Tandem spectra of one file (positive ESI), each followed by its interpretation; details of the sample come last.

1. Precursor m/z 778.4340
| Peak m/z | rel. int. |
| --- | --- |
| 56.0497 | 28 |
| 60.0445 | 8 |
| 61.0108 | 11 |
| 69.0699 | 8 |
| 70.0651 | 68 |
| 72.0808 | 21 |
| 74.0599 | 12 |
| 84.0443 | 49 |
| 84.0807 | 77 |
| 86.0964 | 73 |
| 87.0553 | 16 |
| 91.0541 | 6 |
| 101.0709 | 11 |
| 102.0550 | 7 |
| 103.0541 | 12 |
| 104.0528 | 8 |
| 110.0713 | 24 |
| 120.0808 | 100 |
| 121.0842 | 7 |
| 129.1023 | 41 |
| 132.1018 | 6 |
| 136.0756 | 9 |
Ion formula probably C37H60N7O11+. Another ion of the same compound would help confirm this. (p = 0.51). Retention time: 4.7 min.
Annotated peaks: 132.1018: C6H14NO2+; 110.0713: C5H8N3+; 103.0541: C8H7+; 102.0550: C4H8NO2+; 101.0709: C4H9N2O+; 91.0541: C7H7+; 87.0553: C3H7N2O+; 86.0964: C5H12N+; 84.0807: C5H10N+; 84.0443: C4H6NO+; 74.0599: C3H8NO+; 72.0808: C4H10N+; 70.0651: C4H8N+; 69.0699: C5H9+; 60.0445: C2H6NO+; 56.0497: C3H6N+

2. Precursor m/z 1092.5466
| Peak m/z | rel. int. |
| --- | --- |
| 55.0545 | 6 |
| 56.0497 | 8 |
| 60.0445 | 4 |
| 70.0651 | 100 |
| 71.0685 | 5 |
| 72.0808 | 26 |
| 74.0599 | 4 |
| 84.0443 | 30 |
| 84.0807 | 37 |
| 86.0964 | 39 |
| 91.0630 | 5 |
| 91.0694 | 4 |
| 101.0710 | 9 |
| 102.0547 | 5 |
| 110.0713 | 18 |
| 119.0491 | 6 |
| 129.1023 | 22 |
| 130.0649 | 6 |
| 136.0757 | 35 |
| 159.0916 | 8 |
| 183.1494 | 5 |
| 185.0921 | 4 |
Small ions: 159.0916 C10H11N2+, 130.0649 C9H8N+, 110.0713 C5H8N3+, 102.0547 C4H8NO2+, 101.0710 C4H9N2O+, 86.0964 C5H12N+, 84.0807 C5H10N+, 84.0443 C4H6NO+, 72.0808 C4H10N+, 70.0651 C4H8N+, 56.0497 C3H6N+, 55.0545 C4H7+. Possible markers: 110.0713 (histidine immonium), 86.0964 (leucine or isoleucine immonium), 84.0807 (lysine or pipecolate immonium). Retention time: 4.7 min.

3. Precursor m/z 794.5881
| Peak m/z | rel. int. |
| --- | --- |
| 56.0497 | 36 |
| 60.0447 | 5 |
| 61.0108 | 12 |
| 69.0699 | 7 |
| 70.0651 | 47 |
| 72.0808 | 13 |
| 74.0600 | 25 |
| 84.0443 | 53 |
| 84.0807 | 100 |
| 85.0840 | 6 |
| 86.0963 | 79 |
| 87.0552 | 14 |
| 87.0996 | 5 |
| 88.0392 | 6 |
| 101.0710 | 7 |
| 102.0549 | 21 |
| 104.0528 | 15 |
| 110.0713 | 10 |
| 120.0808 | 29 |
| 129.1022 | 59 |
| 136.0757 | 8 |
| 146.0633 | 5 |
Small ions: 110.0713 C5H8N3+, 102.0549 C4H8NO2+, 101.0710 C4H9N2O+, 88.0392 C3H6NO2+, 87.0552 C3H7N2O+, 86.0963 C5H12N+, 84.0807 C5H10N+, 84.0443 C4H6NO+, 74.0600 C3H8NO+, 72.0808 C4H10N+, 70.0651 C4H8N+, 69.0699 C5H9+, 60.0447 C2H6NO+, 56.0497 C3H6N+. Possible markers: 86.0963 (leucine or isoleucine immonium), 84.0807 (lysine or pipecolate immonium), 84.0443 (glutamate or glutamine fragment). Retention time: 4.7 min.

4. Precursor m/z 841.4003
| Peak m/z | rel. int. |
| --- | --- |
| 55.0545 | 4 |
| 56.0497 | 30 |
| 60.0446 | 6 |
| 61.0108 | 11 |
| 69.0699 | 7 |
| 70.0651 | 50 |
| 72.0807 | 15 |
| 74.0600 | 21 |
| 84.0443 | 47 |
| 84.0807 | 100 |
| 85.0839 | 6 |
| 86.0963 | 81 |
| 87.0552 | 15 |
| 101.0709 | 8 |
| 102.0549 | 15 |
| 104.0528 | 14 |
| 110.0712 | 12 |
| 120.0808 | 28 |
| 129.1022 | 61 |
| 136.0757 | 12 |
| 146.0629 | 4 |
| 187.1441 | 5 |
Small ions: 110.0712 C5H8N3+, 102.0549 C4H8NO2+, 101.0709 C4H9N2O+, 87.0552 C3H7N2O+, 86.0963 C5H12N+, 84.0807 C5H10N+, 84.0443 C4H6NO+, 74.0600 C3H8NO+, 72.0807 C4H10N+, 70.0651 C4H8N+, 69.0699 C5H9+, 60.0446 C2H6NO+, 56.0497 C3H6N+. Possible markers: 86.0963 (leucine or isoleucine immonium), 84.0807 (lysine or pipecolate immonium), 84.0443 (glutamate or glutamine fragment). Retention time: 4.7 min.

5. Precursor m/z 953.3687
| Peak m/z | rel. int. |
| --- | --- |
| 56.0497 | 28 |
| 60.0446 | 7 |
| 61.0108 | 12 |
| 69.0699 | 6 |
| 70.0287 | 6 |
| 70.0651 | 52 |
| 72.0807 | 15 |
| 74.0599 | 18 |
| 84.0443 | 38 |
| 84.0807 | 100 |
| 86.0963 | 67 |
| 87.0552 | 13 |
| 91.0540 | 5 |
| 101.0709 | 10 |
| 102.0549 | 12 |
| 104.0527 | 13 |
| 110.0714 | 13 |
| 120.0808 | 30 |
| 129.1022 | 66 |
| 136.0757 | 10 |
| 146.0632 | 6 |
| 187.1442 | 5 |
Small ions: 110.0714 C5H8N3+, 102.0549 C4H8NO2+, 101.0709 C4H9N2O+, 91.0540 C7H7+, 87.0552 C3H7N2O+, 86.0963 C5H12N+, 84.0807 C5H10N+, 84.0443 C4H6NO+, 74.0599 C3H8NO+, 72.0807 C4H10N+, 70.0651 C4H8N+, 70.0287 C3H4NO+, 69.0699 C5H9+, 60.0446 C2H6NO+, 56.0497 C3H6N+. Possible markers: 86.0963 (leucine or isoleucine immonium), 84.0807 (lysine or pipecolate immonium), 84.0443 (glutamate or glutamine fragment). Retention time: 4.7 min.

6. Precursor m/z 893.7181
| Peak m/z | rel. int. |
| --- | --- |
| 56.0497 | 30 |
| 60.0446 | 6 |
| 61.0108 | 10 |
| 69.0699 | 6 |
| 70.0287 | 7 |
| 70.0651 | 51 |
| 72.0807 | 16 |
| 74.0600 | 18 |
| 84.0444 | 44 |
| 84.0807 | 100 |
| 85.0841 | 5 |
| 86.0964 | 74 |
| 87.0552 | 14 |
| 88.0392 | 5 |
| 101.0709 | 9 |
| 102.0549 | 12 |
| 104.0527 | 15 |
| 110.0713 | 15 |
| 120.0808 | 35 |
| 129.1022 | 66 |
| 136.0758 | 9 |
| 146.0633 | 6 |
Small ions: 110.0713 C5H8N3+, 102.0549 C4H8NO2+, 101.0709 C4H9N2O+, 88.0392 C3H6NO2+, 87.0552 C3H7N2O+, 86.0964 C5H12N+, 84.0807 C5H10N+, 84.0444 C4H6NO+, 74.0600 C3H8NO+, 72.0807 C4H10N+, 70.0651 C4H8N+, 70.0287 C3H4NO+, 69.0699 C5H9+, 60.0446 C2H6NO+, 56.0497 C3H6N+. Possible markers: 86.0964 (leucine or isoleucine immonium), 84.0807 (lysine or pipecolate immonium), 84.0444 (glutamate or glutamine fragment). Retention time: 4.7 min.

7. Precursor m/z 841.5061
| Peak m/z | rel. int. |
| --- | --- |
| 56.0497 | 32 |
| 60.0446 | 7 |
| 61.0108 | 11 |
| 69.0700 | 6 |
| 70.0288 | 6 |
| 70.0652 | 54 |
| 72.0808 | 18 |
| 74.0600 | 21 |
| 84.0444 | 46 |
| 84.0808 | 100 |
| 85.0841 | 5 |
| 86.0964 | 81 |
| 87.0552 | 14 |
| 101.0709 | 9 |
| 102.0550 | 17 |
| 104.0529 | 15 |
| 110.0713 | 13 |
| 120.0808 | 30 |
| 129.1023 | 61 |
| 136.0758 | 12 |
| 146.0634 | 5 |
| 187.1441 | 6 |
Ion formula probably C43H73N2O14+. Another ion of the same compound would help confirm this. (p = 0.65). Retention time: 4.7 min.
Annotated peaks: 187.1441: C9H19N2O2+; 102.0550: C4H8NO2+; 101.0709: C4H9N2O+; 87.0552: C3H7N2O+; 86.0964: C5H12N+; 84.0808: C5H10N+; 84.0444: C4H6NO+; 74.0600: C3H8NO+; 72.0808: C4H10N+; 70.0652: C4H8N+; 70.0288: C3H4NO+; 69.0700: C5H9+; 60.0446: C2H6NO+; 56.0497: C3H6N+

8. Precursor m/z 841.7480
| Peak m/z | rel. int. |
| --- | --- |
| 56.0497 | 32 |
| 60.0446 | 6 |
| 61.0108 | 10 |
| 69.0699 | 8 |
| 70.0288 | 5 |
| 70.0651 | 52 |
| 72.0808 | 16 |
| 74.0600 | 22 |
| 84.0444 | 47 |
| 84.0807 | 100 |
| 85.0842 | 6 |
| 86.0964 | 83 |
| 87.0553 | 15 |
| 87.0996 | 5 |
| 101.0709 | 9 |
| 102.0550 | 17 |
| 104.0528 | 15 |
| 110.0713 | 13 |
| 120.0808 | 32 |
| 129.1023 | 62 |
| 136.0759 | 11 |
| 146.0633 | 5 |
Small ions: 110.0713 C5H8N3+, 102.0550 C4H8NO2+, 101.0709 C4H9N2O+, 87.0553 C3H7N2O+, 86.0964 C5H12N+, 84.0807 C5H10N+, 84.0444 C4H6NO+, 74.0600 C3H8NO+, 72.0808 C4H10N+, 70.0651 C4H8N+, 70.0288 C3H4NO+, 69.0699 C5H9+, 60.0446 C2H6NO+, 56.0497 C3H6N+. Possible markers: 86.0964 (leucine or isoleucine immonium), 84.0807 (lysine or pipecolate immonium), 84.0444 (glutamate or glutamine fragment). Retention time: 4.7 min.

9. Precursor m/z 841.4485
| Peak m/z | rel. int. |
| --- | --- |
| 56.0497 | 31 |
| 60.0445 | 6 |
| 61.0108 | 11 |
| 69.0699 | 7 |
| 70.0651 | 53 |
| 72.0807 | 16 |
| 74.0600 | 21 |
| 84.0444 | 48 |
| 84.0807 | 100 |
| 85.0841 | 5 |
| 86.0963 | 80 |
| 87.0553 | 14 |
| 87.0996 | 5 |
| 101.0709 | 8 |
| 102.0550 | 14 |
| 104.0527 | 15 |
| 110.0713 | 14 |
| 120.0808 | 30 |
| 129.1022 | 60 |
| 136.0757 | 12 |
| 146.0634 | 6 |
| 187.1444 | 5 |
Small ions: 110.0713 C5H8N3+, 102.0550 C4H8NO2+, 101.0709 C4H9N2O+, 87.0553 C3H7N2O+, 86.0963 C5H12N+, 84.0807 C5H10N+, 84.0444 C4H6NO+, 74.0600 C3H8NO+, 72.0807 C4H10N+, 70.0651 C4H8N+, 69.0699 C5H9+, 60.0445 C2H6NO+, 56.0497 C3H6N+. Possible markers: 86.0963 (leucine or isoleucine immonium), 84.0807 (lysine or pipecolate immonium), 84.0444 (glutamate or glutamine fragment). Retention time: 4.7 min.

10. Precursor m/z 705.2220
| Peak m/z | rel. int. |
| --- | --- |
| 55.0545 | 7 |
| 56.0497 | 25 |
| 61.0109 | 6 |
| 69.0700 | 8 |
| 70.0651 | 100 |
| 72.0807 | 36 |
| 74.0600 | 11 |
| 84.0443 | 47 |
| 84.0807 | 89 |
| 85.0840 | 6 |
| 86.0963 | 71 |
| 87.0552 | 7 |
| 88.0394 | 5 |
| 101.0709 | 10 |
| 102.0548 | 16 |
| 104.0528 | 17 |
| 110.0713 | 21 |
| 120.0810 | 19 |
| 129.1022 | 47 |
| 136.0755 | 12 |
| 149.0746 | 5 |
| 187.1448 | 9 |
Small ions: 110.0713 C5H8N3+, 102.0548 C4H8NO2+, 101.0709 C4H9N2O+, 87.0552 C3H7N2O+, 86.0963 C5H12N+, 84.0807 C5H10N+, 84.0443 C4H6NO+, 74.0600 C3H8NO+, 72.0807 C4H10N+, 70.0651 C4H8N+, 69.0700 C5H9+, 56.0497 C3H6N+, 55.0545 C4H7+. Possible markers: 110.0713 (histidine immonium), 86.0963 (leucine or isoleucine immonium), 84.0807 (lysine or pipecolate immonium). Retention time: 4.7 min.

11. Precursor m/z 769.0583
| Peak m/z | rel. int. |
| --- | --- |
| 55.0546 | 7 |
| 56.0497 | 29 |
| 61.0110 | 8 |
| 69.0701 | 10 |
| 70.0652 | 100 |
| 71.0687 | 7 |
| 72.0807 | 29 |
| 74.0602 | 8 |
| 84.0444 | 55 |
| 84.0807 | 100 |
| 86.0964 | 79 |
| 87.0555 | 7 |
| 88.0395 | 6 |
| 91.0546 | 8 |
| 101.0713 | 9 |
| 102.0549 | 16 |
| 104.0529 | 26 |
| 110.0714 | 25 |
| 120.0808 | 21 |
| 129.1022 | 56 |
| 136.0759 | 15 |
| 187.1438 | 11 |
Small ions: 110.0714 C5H8N3+, 102.0549 C4H8NO2+, 101.0713 C4H9N2O+, 91.0546 C7H7+, 88.0395 C3H6NO2+, 87.0555 C3H7N2O+, 86.0964 C5H12N+, 84.0807 C5H10N+, 84.0444 C4H6NO+, 74.0602 C3H8NO+, 72.0807 C4H10N+, 70.0652 C4H8N+, 69.0701 C5H9+, 56.0497 C3H6N+, 55.0546 C4H7+. Possible markers: 110.0714 (histidine immonium), 86.0964 (leucine or isoleucine immonium), 84.0807 (lysine or pipecolate immonium). Retention time: 4.7 min.

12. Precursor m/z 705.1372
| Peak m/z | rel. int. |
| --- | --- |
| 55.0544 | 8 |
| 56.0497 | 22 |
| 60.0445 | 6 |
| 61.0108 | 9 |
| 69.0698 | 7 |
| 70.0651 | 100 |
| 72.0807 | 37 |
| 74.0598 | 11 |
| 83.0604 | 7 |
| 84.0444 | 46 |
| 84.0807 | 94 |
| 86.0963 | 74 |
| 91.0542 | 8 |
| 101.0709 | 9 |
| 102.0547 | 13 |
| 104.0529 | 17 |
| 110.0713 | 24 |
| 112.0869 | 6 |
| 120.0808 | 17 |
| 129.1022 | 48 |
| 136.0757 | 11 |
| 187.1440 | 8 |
Small ions: 112.0869 C5H10N3+, 110.0713 C5H8N3+, 102.0547 C4H8NO2+, 101.0709 C4H9N2O+, 91.0542 C7H7+, 86.0963 C5H12N+, 84.0807 C5H10N+, 84.0444 C4H6NO+, 83.0604 C4H7N2+, 74.0598 C3H8NO+, 72.0807 C4H10N+, 70.0651 C4H8N+, 69.0698 C5H9+, 60.0445 C2H6NO+, 56.0497 C3H6N+, 55.0544 C4H7+. Possible markers: 110.0713 (histidine immonium), 86.0963 (leucine or isoleucine immonium), 84.0807 (lysine or pipecolate immonium). Retention time: 4.7 min.

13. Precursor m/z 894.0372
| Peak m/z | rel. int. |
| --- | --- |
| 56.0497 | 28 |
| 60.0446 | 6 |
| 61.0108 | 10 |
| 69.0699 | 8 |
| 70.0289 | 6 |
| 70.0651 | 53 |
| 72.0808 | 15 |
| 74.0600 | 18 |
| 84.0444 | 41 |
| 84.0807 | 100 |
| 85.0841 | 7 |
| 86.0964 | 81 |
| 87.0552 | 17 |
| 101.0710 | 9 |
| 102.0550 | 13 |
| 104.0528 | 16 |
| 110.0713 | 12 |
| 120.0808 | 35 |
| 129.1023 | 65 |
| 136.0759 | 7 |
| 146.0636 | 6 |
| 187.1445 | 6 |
Small ions: 110.0713 C5H8N3+, 102.0550 C4H8NO2+, 101.0710 C4H9N2O+, 87.0552 C3H7N2O+, 86.0964 C5H12N+, 84.0807 C5H10N+, 84.0444 C4H6NO+, 74.0600 C3H8NO+, 72.0808 C4H10N+, 70.0651 C4H8N+, 70.0289 C3H4NO+, 69.0699 C5H9+, 60.0446 C2H6NO+, 56.0497 C3H6N+. Possible markers: 86.0964 (leucine or isoleucine immonium), 84.0807 (lysine or pipecolate immonium), 84.0444 (glutamate or glutamine fragment). Retention time: 4.7 min.

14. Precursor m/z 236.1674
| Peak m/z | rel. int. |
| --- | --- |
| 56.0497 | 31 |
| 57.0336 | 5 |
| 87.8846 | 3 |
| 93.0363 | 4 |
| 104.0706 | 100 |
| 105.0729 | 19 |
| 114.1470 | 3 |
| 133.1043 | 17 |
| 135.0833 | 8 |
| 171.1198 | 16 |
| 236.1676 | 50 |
Tentative formulas, best first: C11H26NO2S+, score 0.74. Top candidate: [M+H]+ of C11H25NO2S. Under C11H26NO2S+: fragment formulas: 171.1198 C10H19S+, 135.0833 C6H15OS+, 133.1043 C7H17S+, 104.0706 C4H10NO2+, 57.0336 C3H5O+, 56.0497 C3H6N+. Retention time: 4.7 min.

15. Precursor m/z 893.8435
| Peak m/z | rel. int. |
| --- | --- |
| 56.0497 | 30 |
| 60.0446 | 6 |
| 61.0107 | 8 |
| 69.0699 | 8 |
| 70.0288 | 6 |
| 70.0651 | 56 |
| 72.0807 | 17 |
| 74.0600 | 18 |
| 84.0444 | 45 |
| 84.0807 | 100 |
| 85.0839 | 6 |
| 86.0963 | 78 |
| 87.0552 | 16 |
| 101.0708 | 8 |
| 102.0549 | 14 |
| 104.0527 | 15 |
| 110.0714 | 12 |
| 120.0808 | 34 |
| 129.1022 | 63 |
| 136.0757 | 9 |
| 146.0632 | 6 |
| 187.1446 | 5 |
Small ions: 110.0714 C5H8N3+, 102.0549 C4H8NO2+, 101.0708 C4H9N2O+, 87.0552 C3H7N2O+, 86.0963 C5H12N+, 84.0807 C5H10N+, 84.0444 C4H6NO+, 74.0600 C3H8NO+, 72.0807 C4H10N+, 70.0651 C4H8N+, 70.0288 C3H4NO+, 69.0699 C5H9+, 60.0446 C2H6NO+, 56.0497 C3H6N+. Possible markers: 86.0963 (leucine or isoleucine immonium), 84.0807 (lysine or pipecolate immonium), 84.0444 (glutamate or glutamine fragment). Retention time: 4.7 min.

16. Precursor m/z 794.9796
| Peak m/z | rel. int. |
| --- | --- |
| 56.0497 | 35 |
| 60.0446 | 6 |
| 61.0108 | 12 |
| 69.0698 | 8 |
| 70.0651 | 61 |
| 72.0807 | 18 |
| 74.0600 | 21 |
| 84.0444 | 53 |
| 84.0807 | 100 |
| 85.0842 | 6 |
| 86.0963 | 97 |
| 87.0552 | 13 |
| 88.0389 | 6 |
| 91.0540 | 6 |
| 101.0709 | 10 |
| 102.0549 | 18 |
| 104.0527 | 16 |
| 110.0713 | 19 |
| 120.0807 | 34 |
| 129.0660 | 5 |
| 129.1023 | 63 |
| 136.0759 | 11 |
Small ions: 129.0660 C5H9N2O2+, 110.0713 C5H8N3+, 102.0549 C4H8NO2+, 101.0709 C4H9N2O+, 91.0540 C7H7+, 88.0389 C3H6NO2+, 87.0552 C3H7N2O+, 86.0963 C5H12N+, 84.0807 C5H10N+, 84.0444 C4H6NO+, 74.0600 C3H8NO+, 72.0807 C4H10N+, 70.0651 C4H8N+, 69.0698 C5H9+, 60.0446 C2H6NO+, 56.0497 C3H6N+. Possible markers: 110.0713 (histidine immonium), 86.0963 (leucine or isoleucine immonium), 84.0807 (lysine or pipecolate immonium). Retention time: 4.7 min.

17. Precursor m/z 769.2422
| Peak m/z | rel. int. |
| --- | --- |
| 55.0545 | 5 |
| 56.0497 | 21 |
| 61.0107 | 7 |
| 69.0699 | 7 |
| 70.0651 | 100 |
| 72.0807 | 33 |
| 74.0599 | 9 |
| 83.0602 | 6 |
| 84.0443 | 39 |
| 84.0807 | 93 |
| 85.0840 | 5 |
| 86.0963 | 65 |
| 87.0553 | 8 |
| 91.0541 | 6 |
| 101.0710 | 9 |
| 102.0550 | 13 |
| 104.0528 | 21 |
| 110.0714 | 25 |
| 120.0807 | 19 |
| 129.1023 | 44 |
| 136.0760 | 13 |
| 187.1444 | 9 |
Small ions: 110.0714 C5H8N3+, 102.0550 C4H8NO2+, 101.0710 C4H9N2O+, 91.0541 C7H7+, 87.0553 C3H7N2O+, 86.0963 C5H12N+, 84.0807 C5H10N+, 84.0443 C4H6NO+, 83.0602 C4H7N2+, 74.0599 C3H8NO+, 72.0807 C4H10N+, 70.0651 C4H8N+, 69.0699 C5H9+, 56.0497 C3H6N+. Possible markers: 110.0714 (histidine immonium), 86.0963 (leucine or isoleucine immonium), 84.0807 (lysine or pipecolate immonium). Retention time: 4.7 min.

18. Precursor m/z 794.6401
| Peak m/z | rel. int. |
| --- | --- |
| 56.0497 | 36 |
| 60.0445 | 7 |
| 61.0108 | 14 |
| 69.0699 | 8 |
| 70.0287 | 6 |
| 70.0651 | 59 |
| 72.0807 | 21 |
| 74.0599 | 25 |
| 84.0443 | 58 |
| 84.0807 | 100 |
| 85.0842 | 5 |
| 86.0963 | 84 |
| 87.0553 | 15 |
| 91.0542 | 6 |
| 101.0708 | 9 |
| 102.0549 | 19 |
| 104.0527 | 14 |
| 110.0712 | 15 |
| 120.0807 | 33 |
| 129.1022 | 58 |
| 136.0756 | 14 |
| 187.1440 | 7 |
Small ions: 110.0712 C5H8N3+, 102.0549 C4H8NO2+, 101.0708 C4H9N2O+, 91.0542 C7H7+, 87.0553 C3H7N2O+, 86.0963 C5H12N+, 84.0807 C5H10N+, 84.0443 C4H6NO+, 74.0599 C3H8NO+, 72.0807 C4H10N+, 70.0651 C4H8N+, 70.0287 C3H4NO+, 69.0699 C5H9+, 60.0445 C2H6NO+, 56.0497 C3H6N+. Possible markers: 86.0963 (leucine or isoleucine immonium), 84.0807 (lysine or pipecolate immonium), 84.0443 (glutamate or glutamine fragment). Retention time: 4.7 min.

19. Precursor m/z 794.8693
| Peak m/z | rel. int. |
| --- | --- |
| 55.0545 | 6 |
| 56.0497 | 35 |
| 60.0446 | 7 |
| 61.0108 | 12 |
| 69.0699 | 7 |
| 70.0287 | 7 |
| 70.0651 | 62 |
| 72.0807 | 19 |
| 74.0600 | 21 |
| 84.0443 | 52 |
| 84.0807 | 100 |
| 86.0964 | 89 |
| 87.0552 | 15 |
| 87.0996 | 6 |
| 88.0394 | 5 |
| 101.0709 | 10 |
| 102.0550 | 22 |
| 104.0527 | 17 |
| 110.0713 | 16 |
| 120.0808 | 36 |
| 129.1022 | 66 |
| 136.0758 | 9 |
Small ions: 110.0713 C5H8N3+, 102.0550 C4H8NO2+, 101.0709 C4H9N2O+, 88.0394 C3H6NO2+, 87.0552 C3H7N2O+, 86.0964 C5H12N+, 84.0807 C5H10N+, 84.0443 C4H6NO+, 74.0600 C3H8NO+, 72.0807 C4H10N+, 70.0651 C4H8N+, 70.0287 C3H4NO+, 69.0699 C5H9+, 60.0446 C2H6NO+, 56.0497 C3H6N+, 55.0545 C4H7+. Possible markers: 110.0713 (histidine immonium), 86.0964 (leucine or isoleucine immonium), 84.0807 (lysine or pipecolate immonium). Retention time: 4.7 min.

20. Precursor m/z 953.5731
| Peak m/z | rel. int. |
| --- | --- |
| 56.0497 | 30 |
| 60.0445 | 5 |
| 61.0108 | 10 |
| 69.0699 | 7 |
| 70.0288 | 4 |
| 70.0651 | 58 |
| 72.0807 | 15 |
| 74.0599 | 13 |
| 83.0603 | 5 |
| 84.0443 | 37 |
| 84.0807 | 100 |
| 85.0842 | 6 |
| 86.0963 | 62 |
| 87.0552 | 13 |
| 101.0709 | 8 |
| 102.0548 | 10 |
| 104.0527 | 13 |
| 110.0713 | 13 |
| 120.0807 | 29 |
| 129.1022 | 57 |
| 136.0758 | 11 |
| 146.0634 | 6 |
Small ions: 110.0713 C5H8N3+, 102.0548 C4H8NO2+, 101.0709 C4H9N2O+, 87.0552 C3H7N2O+, 86.0963 C5H12N+, 84.0807 C5H10N+, 84.0443 C4H6NO+, 74.0599 C3H8NO+, 72.0807 C4H10N+, 70.0651 C4H8N+, 69.0699 C5H9+, 60.0445 C2H6NO+, 56.0497 C3H6N+. Possible markers: 86.0963 (leucine or isoleucine immonium), 84.0807 (lysine or pipecolate immonium), 84.0443 (glutamate or glutamine fragment). Retention time: 4.7 min.

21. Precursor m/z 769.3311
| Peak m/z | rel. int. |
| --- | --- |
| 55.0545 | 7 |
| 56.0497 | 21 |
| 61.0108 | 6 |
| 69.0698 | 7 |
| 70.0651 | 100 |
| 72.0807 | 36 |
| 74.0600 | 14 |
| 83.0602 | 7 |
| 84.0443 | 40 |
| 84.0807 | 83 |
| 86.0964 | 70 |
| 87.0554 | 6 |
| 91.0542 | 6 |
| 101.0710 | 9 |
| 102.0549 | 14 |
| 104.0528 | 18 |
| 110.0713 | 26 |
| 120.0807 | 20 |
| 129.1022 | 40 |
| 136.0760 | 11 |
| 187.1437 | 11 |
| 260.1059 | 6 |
Small ions: 110.0713 C5H8N3+, 102.0549 C4H8NO2+, 101.0710 C4H9N2O+, 91.0542 C7H7+, 87.0554 C3H7N2O+, 86.0964 C5H12N+, 84.0807 C5H10N+, 84.0443 C4H6NO+, 83.0602 C4H7N2+, 74.0600 C3H8NO+, 72.0807 C4H10N+, 70.0651 C4H8N+, 69.0698 C5H9+, 56.0497 C3H6N+, 55.0545 C4H7+. Possible markers: 110.0713 (histidine immonium), 86.0964 (leucine or isoleucine immonium), 84.0807 (lysine or pipecolate immonium). Retention time: 4.7 min.

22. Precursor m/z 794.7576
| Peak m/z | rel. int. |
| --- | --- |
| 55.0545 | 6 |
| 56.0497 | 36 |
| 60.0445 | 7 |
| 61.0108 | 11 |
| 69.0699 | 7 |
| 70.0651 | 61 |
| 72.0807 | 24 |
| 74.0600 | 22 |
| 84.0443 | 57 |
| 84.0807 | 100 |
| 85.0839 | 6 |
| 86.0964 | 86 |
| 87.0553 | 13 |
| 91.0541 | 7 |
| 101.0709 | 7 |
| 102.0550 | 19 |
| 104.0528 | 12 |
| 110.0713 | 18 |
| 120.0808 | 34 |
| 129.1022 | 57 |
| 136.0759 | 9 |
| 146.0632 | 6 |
Small ions: 110.0713 C5H8N3+, 102.0550 C4H8NO2+, 101.0709 C4H9N2O+, 91.0541 C7H7+, 87.0553 C3H7N2O+, 86.0964 C5H12N+, 84.0807 C5H10N+, 84.0443 C4H6NO+, 74.0600 C3H8NO+, 72.0807 C4H10N+, 70.0651 C4H8N+, 69.0699 C5H9+, 60.0445 C2H6NO+, 56.0497 C3H6N+, 55.0545 C4H7+. Possible markers: 110.0713 (histidine immonium), 86.0964 (leucine or isoleucine immonium), 84.0807 (lysine or pipecolate immonium). Retention time: 4.8 min.

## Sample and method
Species: Mus musculus
Mass spectrometer: Q Exactive
Sample: extract: 70% methanol; material: liver
Dataset: BAAT knockout mouse metabolome
